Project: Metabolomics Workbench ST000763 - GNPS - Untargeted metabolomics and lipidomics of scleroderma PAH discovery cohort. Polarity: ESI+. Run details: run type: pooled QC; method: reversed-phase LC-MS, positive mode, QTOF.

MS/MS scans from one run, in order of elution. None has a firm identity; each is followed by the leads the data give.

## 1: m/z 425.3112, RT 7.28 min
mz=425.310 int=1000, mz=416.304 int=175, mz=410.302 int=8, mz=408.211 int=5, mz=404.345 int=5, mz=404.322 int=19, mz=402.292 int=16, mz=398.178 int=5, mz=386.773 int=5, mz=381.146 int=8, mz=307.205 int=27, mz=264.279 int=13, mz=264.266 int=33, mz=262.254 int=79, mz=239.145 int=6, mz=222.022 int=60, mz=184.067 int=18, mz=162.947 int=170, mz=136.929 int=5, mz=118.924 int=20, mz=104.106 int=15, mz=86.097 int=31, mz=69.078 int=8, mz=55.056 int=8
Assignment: Small ions: 104.106 C5H14NO+, 86.097 C5H12N+.

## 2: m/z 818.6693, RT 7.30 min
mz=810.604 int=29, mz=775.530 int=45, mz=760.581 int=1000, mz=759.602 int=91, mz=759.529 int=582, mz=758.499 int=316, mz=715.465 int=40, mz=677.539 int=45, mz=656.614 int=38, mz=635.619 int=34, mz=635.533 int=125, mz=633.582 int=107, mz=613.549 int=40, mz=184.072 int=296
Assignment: Ion formula C46H92NO10+; adduct and structure open.

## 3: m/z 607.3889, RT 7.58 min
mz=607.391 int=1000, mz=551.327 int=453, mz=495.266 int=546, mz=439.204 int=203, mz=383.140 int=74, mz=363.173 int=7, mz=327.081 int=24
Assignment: Likely formula C38H55O4P ([M+H]+, ion C38H56O4P+). Class: Organic phosphoric acids and derivatives. Confidence 0.87.
Chance of each structure for C38H55O4P [M+H]+: CC(C)(C)c1ccc(OP(=O)(Oc2ccc(C(C)(C)C)cc2C(C)(C)C)Oc2ccc(C(C)(C)C)cc2C(C)(C)C)cc1 (in silico): 16% | (2-tert-butylphenyl) bis(2,4-ditert-butylphenyl) phosphate, CC(C)(C)c1ccc(OP(=O)(Oc2ccccc2C(C)(C)C)Oc2ccc(C(C)(C)C)cc2C(C)(C)C)c(C(C)(C)C)c1: 4% | something else: 80%
Annotated peaks: 607.391 = C38H56O4P+ precursor | 551.327 = C34H48O4P+ | 495.266 = C30H40O4P+ | 439.204 = C26H32O4P+ | 383.140 = C22H24O4P+

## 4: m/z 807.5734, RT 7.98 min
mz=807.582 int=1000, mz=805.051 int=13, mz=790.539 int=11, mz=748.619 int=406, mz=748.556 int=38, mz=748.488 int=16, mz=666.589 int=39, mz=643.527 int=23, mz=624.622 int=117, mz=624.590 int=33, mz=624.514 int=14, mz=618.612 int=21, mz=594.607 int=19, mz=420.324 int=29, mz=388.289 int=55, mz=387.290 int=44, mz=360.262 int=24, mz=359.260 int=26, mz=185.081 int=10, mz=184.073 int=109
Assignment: Ion formula probably C46H81NO8P+. What was isolated is the M+1 isotope of that ion.

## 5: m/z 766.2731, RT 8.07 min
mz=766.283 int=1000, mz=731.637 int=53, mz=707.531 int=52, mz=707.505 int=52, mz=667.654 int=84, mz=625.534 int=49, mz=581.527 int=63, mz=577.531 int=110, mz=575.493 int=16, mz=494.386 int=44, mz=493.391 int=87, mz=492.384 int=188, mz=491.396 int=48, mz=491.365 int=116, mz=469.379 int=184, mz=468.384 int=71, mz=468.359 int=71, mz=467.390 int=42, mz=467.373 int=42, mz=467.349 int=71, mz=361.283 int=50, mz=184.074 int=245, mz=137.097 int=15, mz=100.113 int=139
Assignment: Small ions: 137.097 C9H13O+, 100.113 C6H14N+.

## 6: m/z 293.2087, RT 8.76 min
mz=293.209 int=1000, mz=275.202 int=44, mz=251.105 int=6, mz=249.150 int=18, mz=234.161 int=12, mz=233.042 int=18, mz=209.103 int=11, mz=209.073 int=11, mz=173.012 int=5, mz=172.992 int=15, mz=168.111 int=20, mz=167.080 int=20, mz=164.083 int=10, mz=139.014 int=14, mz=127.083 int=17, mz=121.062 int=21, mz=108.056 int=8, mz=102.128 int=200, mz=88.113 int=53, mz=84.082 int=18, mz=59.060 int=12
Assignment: Small ions: 102.128 C6H16N+, 88.113 C5H14N+, 59.060 C2H7N2+. Formula candidates: C14H25N6O+ 0.34.

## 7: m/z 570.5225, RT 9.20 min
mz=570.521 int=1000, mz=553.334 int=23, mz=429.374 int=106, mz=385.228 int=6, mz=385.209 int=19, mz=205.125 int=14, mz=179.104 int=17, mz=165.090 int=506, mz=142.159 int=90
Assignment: Formula candidates: C38H68NO2+ 0.86. Top candidate: [M+H]+ of C38H67NO2. If C38H68NO2+: fragment formulas: 429.374 C29H49O2+, 165.090 C10H13O2+, 142.159 C9H20N+.

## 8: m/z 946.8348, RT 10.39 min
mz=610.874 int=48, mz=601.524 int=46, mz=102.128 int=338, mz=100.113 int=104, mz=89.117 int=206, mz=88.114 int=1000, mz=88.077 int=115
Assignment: Ion formula probably C57H113NNaO7+. Another ion of the same compound would help confirm this.

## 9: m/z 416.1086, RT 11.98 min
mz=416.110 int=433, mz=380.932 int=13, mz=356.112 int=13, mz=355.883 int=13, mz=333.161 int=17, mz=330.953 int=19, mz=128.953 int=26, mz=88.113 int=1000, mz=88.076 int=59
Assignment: Small ions: 88.113 C5H14N+, 88.076 C4H10NO+. Formula candidates: C17H23NO9P+ 0.47; C19H18N3O8+ 0.25.

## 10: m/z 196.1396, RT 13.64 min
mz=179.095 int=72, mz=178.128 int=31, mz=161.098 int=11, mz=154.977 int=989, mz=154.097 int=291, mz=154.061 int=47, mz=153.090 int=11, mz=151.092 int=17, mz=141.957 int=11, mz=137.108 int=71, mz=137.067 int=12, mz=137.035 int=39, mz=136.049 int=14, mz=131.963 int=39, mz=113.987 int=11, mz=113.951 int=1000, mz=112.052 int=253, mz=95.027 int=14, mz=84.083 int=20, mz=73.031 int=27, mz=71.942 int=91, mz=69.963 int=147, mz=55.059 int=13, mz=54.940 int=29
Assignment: Not annotated.

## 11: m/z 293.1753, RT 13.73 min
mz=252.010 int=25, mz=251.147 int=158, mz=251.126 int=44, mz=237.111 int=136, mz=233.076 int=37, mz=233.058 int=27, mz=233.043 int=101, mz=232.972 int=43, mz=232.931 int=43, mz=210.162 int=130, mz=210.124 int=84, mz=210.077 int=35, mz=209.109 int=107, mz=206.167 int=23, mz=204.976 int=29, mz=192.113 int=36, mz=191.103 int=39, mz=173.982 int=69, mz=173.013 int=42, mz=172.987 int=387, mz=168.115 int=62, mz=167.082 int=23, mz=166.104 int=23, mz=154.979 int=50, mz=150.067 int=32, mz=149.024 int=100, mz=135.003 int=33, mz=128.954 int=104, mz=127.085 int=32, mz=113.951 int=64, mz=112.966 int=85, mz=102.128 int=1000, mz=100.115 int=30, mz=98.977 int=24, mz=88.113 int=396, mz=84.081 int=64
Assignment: Small ions: 102.128 C6H16N+, 88.113 C5H14N+, 84.081 C5H10N+.

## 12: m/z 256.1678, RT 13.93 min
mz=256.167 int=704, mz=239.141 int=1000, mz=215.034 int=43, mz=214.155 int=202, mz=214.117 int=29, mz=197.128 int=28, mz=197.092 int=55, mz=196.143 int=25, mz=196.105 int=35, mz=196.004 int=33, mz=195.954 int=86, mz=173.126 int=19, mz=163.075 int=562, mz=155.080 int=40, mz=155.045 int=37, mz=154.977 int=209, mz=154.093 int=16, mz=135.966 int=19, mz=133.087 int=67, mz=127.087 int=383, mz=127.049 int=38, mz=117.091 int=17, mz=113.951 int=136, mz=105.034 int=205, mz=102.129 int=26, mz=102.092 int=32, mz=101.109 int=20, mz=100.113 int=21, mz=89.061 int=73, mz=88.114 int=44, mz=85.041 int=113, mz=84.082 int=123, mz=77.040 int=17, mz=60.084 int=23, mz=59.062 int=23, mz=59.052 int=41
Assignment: Precursor loses NH3 to 239.141. Small ions: 133.087 C6H13O3+, 127.087 C6H11N2O+, 89.061 C4H9O2+, 85.041 C3H5N2O+.

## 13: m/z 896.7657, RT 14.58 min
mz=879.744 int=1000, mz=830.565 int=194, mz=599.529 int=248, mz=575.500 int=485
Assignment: Ion formula probably C57H102NO6+. Class: Glycerolipids. Confidence 0.82.
Annotated peaks: 879.744 = C57H99O6+

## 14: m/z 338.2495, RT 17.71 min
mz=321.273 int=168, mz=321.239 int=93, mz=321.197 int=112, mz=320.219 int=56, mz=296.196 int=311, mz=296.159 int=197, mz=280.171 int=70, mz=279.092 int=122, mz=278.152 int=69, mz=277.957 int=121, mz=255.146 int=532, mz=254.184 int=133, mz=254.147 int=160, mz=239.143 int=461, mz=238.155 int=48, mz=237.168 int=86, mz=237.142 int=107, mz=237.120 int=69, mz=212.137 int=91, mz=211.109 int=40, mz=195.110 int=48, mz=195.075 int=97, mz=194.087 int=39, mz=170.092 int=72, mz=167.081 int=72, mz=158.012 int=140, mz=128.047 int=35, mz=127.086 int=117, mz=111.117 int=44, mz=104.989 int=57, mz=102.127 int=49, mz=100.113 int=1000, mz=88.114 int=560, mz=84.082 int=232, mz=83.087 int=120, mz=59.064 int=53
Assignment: Small ions: 100.113 C6H14N+.
